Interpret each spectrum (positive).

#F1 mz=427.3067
121.0653 (83, C8H9O+), 133.0865 (100), 147.0812 (17, C10H11O+), 163.1119 (5, C11H15O+), 165.0917 (98, C10H13O2+), 177.1134 (20), 209.1182 (50, C12H17O3+), 227.1293 (14, C12H19O4+), 233.1911 (40, C16H25O+ loss of C8H18O5), 271.1554 (13, C14H23O5+ loss of C10H20O), 277.2175 (57, C18H29O2+ loss of C6H14O4), 304.3049 (5), 315.1818 (99, C16H27O6+ loss of C8H16)
[M+H]+ of C24H42O6; best candidate, uncertain: CC(C)(C)CC(C)(C)c1ccc(OCCOCCOCCOCCOCCO)cc1. (p = 0.69). RT 6.4 min.
Chance of each structure for C24H42O6 [M+H]+: CC(C)(C)CC(C)(C)c1ccc(OCCOCCOCCOCCOCCO)cc1 69%; CCCCCC(C)(C)c1ccc(OCCOCCOCCOCCOCCO)cc1 4%; something else 27%

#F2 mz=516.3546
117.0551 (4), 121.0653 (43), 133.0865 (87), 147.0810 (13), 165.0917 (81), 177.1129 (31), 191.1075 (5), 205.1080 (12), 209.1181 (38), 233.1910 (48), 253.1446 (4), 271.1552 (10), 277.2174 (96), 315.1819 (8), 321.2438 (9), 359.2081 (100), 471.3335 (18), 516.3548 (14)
Mass differences fit CH3NO to 471.3335. Candidate ion formulas, none certain: C27H50NO8+, score 0.80. Under C27H50NO8+: fragment formulas: 471.3335 C26H47O7+, 359.2081 C18H31O7+, 321.2438 C20H33O3+, 315.1819 C16H27O6+, 277.2174 C18H29O2+, 271.1552 C14H23O5+, 253.1446 C14H21O4+, 233.1910 C16H25O+, 209.1181 C12H17O3+, 205.1080 C9H17O5+, 191.1075 C12H15O2+, 165.0917 C10H13O2+, 147.0810 C10H11O+, 121.0653 C8H9O+, 117.0551 C5H9O3+. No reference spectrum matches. RT 6.4 min.

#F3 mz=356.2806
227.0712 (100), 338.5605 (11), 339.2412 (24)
Ion formula C20H38NO4+; adduct and structure open. A better scan would help confirm this. Much of the strong signal is not assigned to this ion. RT 6.5 min.

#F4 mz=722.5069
121.0653 (12, C8H9O+), 131.0708 (10, C6H11O3+), 133.0865 (100, C6H13O3+), 147.0810 (12, C10H11O+), 149.0968 (6, C10H13O+), 165.0917 (16, C10H13O2+), 175.0975 (6, C8H15O4+), 177.1129 (24, C8H17O4+), 191.1072 (5, C12H15O2+), 193.1231 (4, C12H17O2+), 209.1182 (8, C12H17O3+), 247.2067 (52, C17H27O+), 273.2223 (7, C19H29O+), 291.2331 (68, C19H31O2+)
Tentatively CCCCCCCCCc1ccc(OCCOCCOCCOCCOCCOCCOCCOCCOCCOCCOCCO)cc1 or a related isomer (C37H68O12, [M+NH4]+). (p = 0.53). RT 6.5 min.
Chance of each structure for C37H68O12 [M+NH4]+: CCCCCCCCCc1ccc(OCCOCCOCCOCCOCCOCCOCCOCCOCCOCCOCCO)cc1 39%; CCCCCCC(C)(C)c1ccc(OCCOCCOCCOCCOCCOCCOCCOCCOCCOCCOCCO)cc1 5%; CCC(C)CCC(CC)c1ccc(OCCOCCOCCOCCOCCOCCOCCOCCOCCOCCOCCO)cc1 5%; CCCCCC(C)(CC)c1ccc(OCCOCCOCCOCCOCCOCCOCCOCCOCCOCCOCCO)cc1 4%; something else 47%

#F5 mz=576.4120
119.0496 (4, C8H7O+), 121.0653 (52, C8H9O+), 131.0708 (4, C6H11O3+), 133.0865 (100, C6H13O3+), 135.0810 (63, C9H11O+), 147.0810 (17, C10H11O+), 149.0967 (11, C10H13O+), 161.0966 (6, C11H13O+), 163.1124 (26, C11H15O+), 165.0917 (22, C10H13O2+), 177.1131 (23, C8H17O4+), 179.1073 (4, C11H15O2+), 209.1181 (12, C12H17O3+), 231.1755 (4, C16H23O+), 233.1911 (8, C16H25O+), 277.2174 (82, C18H29O2+), 321.2437 (6)
[M+NH4]+ of C30H54O9; best candidate, uncertain: Anapoe-X-114, CC(C)(C)CC(C)(C)c1ccc(OCCOCCOCCOCCOCCOCCOCCOCCO)cc1. (p = 0.58). RT 6.5 min.
Chance of each structure for C30H54O9 [M+NH4]+: Anapoe-X-114, CC(C)(C)CC(C)(C)c1ccc(OCCOCCOCCOCCOCCOCCOCCOCCO)cc1 58%; something else 42%

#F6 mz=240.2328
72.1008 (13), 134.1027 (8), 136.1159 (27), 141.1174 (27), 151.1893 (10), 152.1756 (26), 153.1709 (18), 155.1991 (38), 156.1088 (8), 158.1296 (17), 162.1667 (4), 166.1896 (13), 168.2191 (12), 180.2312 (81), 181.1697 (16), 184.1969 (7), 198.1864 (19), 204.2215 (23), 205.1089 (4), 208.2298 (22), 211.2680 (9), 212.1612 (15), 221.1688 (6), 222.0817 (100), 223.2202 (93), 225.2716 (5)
Best ion formula, uncertain: C15H30NO+. Possibly formed in the source. Much of the strong signal is not assigned to this ion. RT 6.5 min.

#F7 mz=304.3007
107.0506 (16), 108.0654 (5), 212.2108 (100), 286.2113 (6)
Best ion formula, uncertain: C21H38N+. A better scan would help confirm this. Much of the strong signal is not assigned to this ion. RT 6.5 min.

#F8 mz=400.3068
97.8786 (5), 121.0654 (23, C8H9O+), 124.0964 (5), 133.0864 (20), 141.9091 (6), 151.0758 (4, C9H11O2+), 165.0916 (40, C10H13O2+), 174.7835 (6), 187.0932 (5), 209.1186 (15, C12H17O3+ loss of C10H25NO2), 233.1914 (9), 271.1551 (100, C14H23O5+ from *c1ccc(OCCOCCOCCOCCO)cc1), 304.2926 (7), 309.9489 (5), 321.8600 (4), 362.7759 (5)
Likely Triton X-45(n=4), CC(C)(C)CC(C)(C)c1ccc(OCCOCCOCCOCCO)cc1 (C22H38O5, [M+NH4]+). (p = 0.71). RT 6.5 min.
Chance of each structure for C22H38O5 [M+NH4]+: Triton X-45(n=4), CC(C)(C)CC(C)(C)c1ccc(OCCOCCOCCOCCO)cc1 71%; CCCCCC(C)(C)c1ccc(OCCOCCOCCOCCO)cc1 4%; something else 25%

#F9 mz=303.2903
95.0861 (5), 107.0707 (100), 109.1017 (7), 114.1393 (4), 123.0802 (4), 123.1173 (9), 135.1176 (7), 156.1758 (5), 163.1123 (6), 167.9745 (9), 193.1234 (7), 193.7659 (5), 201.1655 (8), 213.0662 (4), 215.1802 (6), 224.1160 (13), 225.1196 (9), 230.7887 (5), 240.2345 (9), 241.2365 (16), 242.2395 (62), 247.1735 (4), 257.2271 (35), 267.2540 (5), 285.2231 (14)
Best ion formula, uncertain: C18H39O3+. RT 6.5 min.

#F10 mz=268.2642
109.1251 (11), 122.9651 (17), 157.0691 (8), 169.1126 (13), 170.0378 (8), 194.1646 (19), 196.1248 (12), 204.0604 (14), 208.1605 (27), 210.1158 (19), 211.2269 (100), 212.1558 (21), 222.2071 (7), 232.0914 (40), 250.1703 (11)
Best ion formula, uncertain: C17H34NO+. A better scan would help confirm this. Much of the strong signal is not assigned to this ion. RT 6.5 min.

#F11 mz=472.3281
121.0654 (22, C8H9O+), 133.0866 (40), 147.0812 (5, C10H11O+), 165.0919 (41, C10H13O2+), 177.1131 (9), 209.1184 (22, C12H17O3+), 227.1290 (6, C12H19O4+), 233.1913 (15, C16H25O+), 271.1553 (5, C14H23O5+), 277.2177 (28, C18H29O2+ loss of C7H17NO5), 315.1819 (100, C16H27O6+ loss of C9H19NO), 427.3076 (9, C24H43O6+ loss of CH3NO), 472.3287 (6, precursor)
C25H46NO7+; most likely C25H42O7 as [M+NH4]+. No structure assigned. Likely class: Benzene and substituted derivatives. (p = 0.90). RT 6.5 min.
Chance of each structure for C25H42O7 [M+NH4]+: CC(C)(C)CC(C)(C)c1ccc(OCCOCCOCCOCCOCCOC=O)cc1 (in silico) 19%; CCCCCCCCOCCOCCOCCOCCOCCOc1ccc(C=O)cc1 3%; something else 78%

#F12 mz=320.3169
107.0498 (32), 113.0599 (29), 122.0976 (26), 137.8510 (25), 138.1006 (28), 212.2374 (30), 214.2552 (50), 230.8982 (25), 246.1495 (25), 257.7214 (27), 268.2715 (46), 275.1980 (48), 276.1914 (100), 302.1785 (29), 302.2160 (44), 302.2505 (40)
Best ion formula, uncertain: C18H42NO3+. This ion alone may not settle the call. RT 6.5 min.

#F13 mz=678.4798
121.0652 (15, C8H9O+), 131.0709 (6, C6H11O3+), 133.0864 (100, C6H13O3+), 147.0810 (10, C10H11O+), 149.0968 (5, C10H13O+), 165.0917 (19, C10H13O2+), 175.0974 (4, C8H15O4+), 177.1129 (23, C8H17O4+), 191.1075 (5, C12H15O2+), 209.1181 (7, C12H17O3+), 247.2066 (43, C17H27O+), 273.2224 (6, C19H29O+), 291.2330 (68, C19H31O2+), 335.2599 (4, C21H35O3+)
Tentatively CCCCCCCCCc1ccc(OCCOCCOCCOCCOCCOCCOCCOCCOCCOCCO)cc1 or a related isomer (C35H64O11, [M+NH4]+). (p = 0.53). RT 6.6 min.
Chance of each structure for C35H64O11 [M+NH4]+: CCCCCCCCCc1ccc(OCCOCCOCCOCCOCCOCCOCCOCCOCCOCCO)cc1 34%; CC(C)CC(C)CC(C)c1ccc(OCCOCCOCCOCCOCCOCCOCCOCCOCCOCCO)cc1 6%; CCC(C)CCC(CC)c1ccc(OCCOCCOCCOCCOCCOCCOCCOCCOCCOCCO)cc1 6%; CCCCCCC(C)(C)c1ccc(OCCOCCOCCOCCOCCOCCOCCOCCOCCOCCO)cc1 4%; CC(C)CCCCCCc1ccc(OCCOCCOCCOCCOCCOCCOCCOCCOCCOCCO)cc1 3%; something else 47%

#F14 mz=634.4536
121.0653 (19, C8H9O+), 131.0709 (6, C6H11O3+), 133.0865 (100, C6H13O3+), 147.0811 (11, C10H11O+), 149.0968 (6, C10H13O+), 165.0918 (23, C10H13O2+), 177.1130 (21, C8H17O4+), 191.1079 (5, C12H15O2+), 209.1182 (10, C12H17O3+), 247.2067 (47, C17H27O+), 273.2228 (7, C19H29O+), 291.2331 (70, C19H31O2+), 634.4612 (6, precursor)
[M+NH4]+ of C33H60O10; best candidate, uncertain: Nonoxynol-9, CCCCCCCCCc1ccc(OCCOCCOCCOCCOCCOCCOCCOCCOCCO)cc1. (p = 0.52). RT 6.6 min.
Chance of each structure for C33H60O10 [M+NH4]+: Nonoxynol-9, CCCCCCCCCc1ccc(OCCOCCOCCOCCOCCOCCOCCOCCOCCO)cc1 52%; CCC(C)CCC(CC)c1ccc(OCCOCCOCCOCCOCCOCCOCCOCCOCCO)cc1 7%; CCC(C)CC(C)(CC)c1ccc(OCCOCCOCCOCCOCCOCCOCCOCCOCCO)cc1 6%; CCCCCCC(C)(C)c1ccc(OCCOCCOCCOCCOCCOCCOCCOCCOCCO)cc1 5%; something else 30%

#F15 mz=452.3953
97.1015 (5, C7H13+), 104.1075 (13), 111.1174 (4, C8H15+), 133.0866 (100), 151.0973 (8, C6H15O4+), 177.1129 (20), 181.0261 (4), 184.0739 (4), 195.1235 (6, C8H19O5+), 227.2018 (18, C14H27O2+), 239.1501 (33, C10H23O6+), 240.1008 (7), 311.2593 (12), 435.3693 (9, C24H51O6+ loss of NH3)
Tentatively CCCCCCCCCCCCCCOCCOCCOCCOCCOCCO or a related isomer (C24H50O6, [M+NH4]+). (p = 0.52). RT 6.7 min.
Chance of each structure for C24H50O6 [M+NH4]+: CCCCCCCCCCCCCCOCCOCCOCCOCCOCCO 33%; something else 67%

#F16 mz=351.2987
290.2468 (100, C17H33NNaO+ loss of C2H7NO), 292.2624 (5, C17H35NNaO+ loss of C2H5NO), 351.3009 (34, precursor)
Best ion formula, uncertain: C19H40N2NaO2+. (p = 0.68). RT 6.7 min.
Chance of each structure for C19H40N2O2 [M+Na]+: N,N-dimethyl-3-(tetradecanoylamino)propan-1-amine oxide, CCCCCCCCCCCCCC(=O)NCCC[N+](C)(C)[O-] 30%; something else 70%

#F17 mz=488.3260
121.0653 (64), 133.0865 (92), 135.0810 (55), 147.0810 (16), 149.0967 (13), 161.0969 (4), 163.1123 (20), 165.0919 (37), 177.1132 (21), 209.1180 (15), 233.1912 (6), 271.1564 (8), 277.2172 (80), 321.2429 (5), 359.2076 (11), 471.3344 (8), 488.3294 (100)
Small ions: 163.1123 C11H15O+, 149.0967 C10H13O+, 135.0810 C9H11O+, 133.0865 C6H13O3+, 121.0653 C8H9O+. Possible markers: 133.0865 (polyethylene glycol unit). No confident formula. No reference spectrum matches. RT 6.7 min.

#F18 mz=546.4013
121.0653 (26, C8H9O+), 133.0865 (100), 147.0811 (9, C10H11O+), 165.0917 (39, C10H13O2+), 177.1129 (26), 191.1075 (4, C12H15O2+), 209.1181 (20, C12H17O3+), 247.2068 (43, C17H27O+), 273.2228 (5, C19H29O+), 291.2332 (71, C19H31O2+), 315.1814 (5, C16H27O6+), 335.2601 (6), 403.2343 (16, C20H35O8+ loss of C9H21N), 529.3762 (6, C29H53O8+ loss of NH3), 546.4073 (10, precursor)
Tentatively CCCCCCCCCc1ccc(OCCOCCOCCOCCOCCOCCOCCO)cc1 or a related isomer (C29H52O8, [M+NH4]+). (p = 0.51). RT 6.8 min.
Chance of each structure for C29H52O8 [M+NH4]+: CCCCCCCCCc1ccc(OCCOCCOCCOCCOCCOCCOCCO)cc1 21%; CCCCCCC(C)(C)c1ccc(OCCOCCOCCOCCOCCOCCOCCO)cc1 17%; something else 62%

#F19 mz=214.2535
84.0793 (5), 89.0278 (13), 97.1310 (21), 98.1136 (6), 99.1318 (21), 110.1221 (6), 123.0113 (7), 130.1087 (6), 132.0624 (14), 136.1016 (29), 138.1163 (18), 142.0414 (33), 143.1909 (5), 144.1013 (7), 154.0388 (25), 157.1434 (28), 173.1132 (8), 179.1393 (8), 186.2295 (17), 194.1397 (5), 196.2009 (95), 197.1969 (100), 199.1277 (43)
Best ion formula, uncertain: C14H32N+. Much of the strong signal is not assigned to this ion. RT 6.8 min.

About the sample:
Species: Homo sapiens
Acquired on: LTQ Orbitrap Velos
Study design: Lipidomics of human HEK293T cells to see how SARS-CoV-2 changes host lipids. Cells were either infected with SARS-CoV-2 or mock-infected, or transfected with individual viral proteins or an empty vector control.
Material: cells
Strain: HEK293T-ACE2
Treatment: mock infection
Time: 24 h
Data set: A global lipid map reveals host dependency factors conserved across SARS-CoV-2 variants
